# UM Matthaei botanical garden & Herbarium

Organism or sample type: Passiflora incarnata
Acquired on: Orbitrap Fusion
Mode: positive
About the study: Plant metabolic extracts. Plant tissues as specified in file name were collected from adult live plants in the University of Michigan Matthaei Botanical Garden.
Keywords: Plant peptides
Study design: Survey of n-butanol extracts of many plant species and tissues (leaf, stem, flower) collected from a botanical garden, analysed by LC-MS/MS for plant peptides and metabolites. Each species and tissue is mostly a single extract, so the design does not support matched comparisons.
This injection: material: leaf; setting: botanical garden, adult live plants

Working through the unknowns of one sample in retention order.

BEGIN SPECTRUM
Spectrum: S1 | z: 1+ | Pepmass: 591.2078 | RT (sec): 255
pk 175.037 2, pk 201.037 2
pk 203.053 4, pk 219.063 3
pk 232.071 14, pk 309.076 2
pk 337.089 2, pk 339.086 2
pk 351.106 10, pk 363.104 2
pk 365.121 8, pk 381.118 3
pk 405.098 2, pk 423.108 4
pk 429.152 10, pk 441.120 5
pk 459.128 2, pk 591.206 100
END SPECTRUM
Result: [M+Na]+ of C27H36O13; a weak lead is Citrusin B, COc1cc(C(O)C(CO)Oc2c(OC)cc(C=CCO)cc2OC)ccc1OC1OC(CO)C(O)C(O)C1O or something close to it. Likely class: Lignan glycosides. (p = 0.57).
Ranked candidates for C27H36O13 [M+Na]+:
  Citrusin B, COc1cc(C(O)C(CO)Oc2c(OC)cc(C=CCO)cc2OC)ccc1OC1OC(CO)C(O)C(O)C1O 0.57
  none of these 0.43
Peak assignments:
  175.037 = C8H8NaO3+
  201.037 = C6H10NaO6+
  203.053 = C6H12NaO6+
  219.063 = C10H12NaO4+
  232.071 = C11H13NaO4+•
  309.076 = C18H13O5+
  337.089 = C14H18NaO8+
  351.106 = C15H20NaO8+
  363.104 = C16H20NaO8+
  365.121 = C16H22NaO8+
  429.152 = C21H26NaO8+ (loss of C6H10O5)
  459.128 = C21H24NaO10+ (loss of C6H12O3)
  591.206 = precursor

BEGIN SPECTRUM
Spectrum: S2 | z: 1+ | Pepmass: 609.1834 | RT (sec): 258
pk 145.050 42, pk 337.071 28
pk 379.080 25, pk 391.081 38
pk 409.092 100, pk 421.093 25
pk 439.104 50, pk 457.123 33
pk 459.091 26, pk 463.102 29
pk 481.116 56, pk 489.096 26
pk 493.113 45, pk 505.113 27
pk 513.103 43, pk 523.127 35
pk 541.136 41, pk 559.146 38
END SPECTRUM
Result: C28H33O15+; most likely C28H32O15 as [M+H]+. No structure assigned.

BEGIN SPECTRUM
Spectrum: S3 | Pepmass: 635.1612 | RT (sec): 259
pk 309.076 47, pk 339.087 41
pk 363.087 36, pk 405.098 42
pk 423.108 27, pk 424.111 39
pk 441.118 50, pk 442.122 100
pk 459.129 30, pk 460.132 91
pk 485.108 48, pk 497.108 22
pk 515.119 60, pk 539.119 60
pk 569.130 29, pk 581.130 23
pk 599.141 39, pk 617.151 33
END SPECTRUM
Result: Ion formula probably C29H31O16+. (p = 0.50).
Peak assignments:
  309.076 = C18H13O5+
  339.087 = C19H15O6+
  363.087 = C21H15O6+
  405.098 = C23H17O7+
  423.108 = C23H19O8+
  441.118 = C23H21O9+ (loss of C6H10O7)
  459.129 = C23H23O10+ (loss of C6H8O6)
  485.108 = C24H21O11+ (loss of C5H10O5)
  497.108 = C25H21O11+ (loss of C4H10O5)
  515.119 = C25H23O12+ (loss of C4H8O4)
  539.119 = C27H23O12+ (loss of C2H8O4)
  569.130 = C28H25O13+ (loss of CH6O3)
  581.130 = C29H25O13+ (loss of 3 H2O)
  599.141 = C29H27O14+ (loss of 2 H2O)
  617.151 = C29H29O15+ (loss of H2O)
